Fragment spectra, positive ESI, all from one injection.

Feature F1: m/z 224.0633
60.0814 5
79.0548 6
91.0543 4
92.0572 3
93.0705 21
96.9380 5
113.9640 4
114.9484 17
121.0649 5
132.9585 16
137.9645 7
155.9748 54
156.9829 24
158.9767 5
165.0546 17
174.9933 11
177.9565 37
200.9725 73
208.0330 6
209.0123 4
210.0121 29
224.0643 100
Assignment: Not annotated. tR 165 s.

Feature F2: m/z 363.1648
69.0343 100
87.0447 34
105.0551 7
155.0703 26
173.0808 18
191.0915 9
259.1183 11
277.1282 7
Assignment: Unassigned. tR 165 s.

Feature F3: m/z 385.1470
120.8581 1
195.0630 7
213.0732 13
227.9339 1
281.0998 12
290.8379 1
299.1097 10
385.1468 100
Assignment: Unknown. tR 166 s.

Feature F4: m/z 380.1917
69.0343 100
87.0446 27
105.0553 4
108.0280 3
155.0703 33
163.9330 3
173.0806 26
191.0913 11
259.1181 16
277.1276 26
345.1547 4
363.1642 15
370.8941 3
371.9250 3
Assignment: Unknown. tR 168 s.

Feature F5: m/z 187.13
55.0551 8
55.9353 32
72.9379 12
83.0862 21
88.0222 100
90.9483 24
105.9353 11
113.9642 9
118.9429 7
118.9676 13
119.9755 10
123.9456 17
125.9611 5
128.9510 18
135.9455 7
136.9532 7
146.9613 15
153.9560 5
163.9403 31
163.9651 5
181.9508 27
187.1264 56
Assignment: Likely inorganic or metal-containing ion. tR 175 s.

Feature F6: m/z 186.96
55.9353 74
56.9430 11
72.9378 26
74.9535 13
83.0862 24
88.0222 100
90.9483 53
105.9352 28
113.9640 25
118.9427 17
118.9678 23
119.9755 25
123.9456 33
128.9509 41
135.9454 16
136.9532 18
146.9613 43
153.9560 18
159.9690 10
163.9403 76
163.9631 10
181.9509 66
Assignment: Likely inorganic or metal-containing ion. tR 176 s.

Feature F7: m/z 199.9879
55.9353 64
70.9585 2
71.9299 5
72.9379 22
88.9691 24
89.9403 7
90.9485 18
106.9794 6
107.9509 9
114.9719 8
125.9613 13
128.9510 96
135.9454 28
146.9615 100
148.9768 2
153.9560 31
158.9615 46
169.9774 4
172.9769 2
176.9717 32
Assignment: Likely inorganic or metal-containing ion. tR 178 s.

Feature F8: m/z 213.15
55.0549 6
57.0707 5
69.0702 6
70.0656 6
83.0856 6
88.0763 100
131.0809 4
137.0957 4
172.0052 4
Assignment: Unassigned. tR 184 s.

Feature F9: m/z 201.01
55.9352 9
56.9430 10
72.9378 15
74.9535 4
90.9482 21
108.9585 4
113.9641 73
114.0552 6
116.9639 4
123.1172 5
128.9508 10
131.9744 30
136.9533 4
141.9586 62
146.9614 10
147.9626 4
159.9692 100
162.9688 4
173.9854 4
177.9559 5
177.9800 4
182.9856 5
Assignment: Likely inorganic or metal-containing ion. tR 184 s.

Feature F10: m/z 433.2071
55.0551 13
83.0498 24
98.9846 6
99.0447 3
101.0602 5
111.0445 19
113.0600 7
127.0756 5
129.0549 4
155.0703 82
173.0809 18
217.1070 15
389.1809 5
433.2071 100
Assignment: Unassigned. tR 187 s.

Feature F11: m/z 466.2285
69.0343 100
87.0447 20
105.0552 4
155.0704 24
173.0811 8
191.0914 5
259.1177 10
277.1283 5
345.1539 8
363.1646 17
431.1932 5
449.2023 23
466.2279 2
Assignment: No annotation. tR 188 s.

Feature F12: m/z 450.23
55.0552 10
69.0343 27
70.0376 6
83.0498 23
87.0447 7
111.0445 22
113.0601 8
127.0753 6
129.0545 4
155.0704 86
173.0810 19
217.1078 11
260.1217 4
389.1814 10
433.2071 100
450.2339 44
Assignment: No confident match or formula. tR 188 s.

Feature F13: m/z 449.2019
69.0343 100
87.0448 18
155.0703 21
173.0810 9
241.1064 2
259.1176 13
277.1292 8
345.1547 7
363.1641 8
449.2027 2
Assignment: Not annotated. tR 189 s.

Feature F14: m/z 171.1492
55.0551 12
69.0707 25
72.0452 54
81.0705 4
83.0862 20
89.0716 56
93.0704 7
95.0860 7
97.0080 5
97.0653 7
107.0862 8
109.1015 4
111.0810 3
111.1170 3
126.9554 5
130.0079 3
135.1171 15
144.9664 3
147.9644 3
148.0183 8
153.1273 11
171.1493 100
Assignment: Not annotated. tR 190 s.

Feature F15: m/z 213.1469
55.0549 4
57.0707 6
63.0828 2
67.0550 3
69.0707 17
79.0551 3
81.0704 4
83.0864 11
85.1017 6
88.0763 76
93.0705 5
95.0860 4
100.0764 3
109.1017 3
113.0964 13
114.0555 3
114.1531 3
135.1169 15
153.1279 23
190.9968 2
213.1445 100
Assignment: No annotation. tR 192 s.

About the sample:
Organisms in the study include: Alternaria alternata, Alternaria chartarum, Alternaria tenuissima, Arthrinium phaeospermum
Mass spectrometer: Q Exactive Plus
Preparation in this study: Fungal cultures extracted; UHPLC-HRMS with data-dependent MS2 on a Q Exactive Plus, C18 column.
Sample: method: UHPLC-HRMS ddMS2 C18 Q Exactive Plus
Project: environmental fungi dataset 01
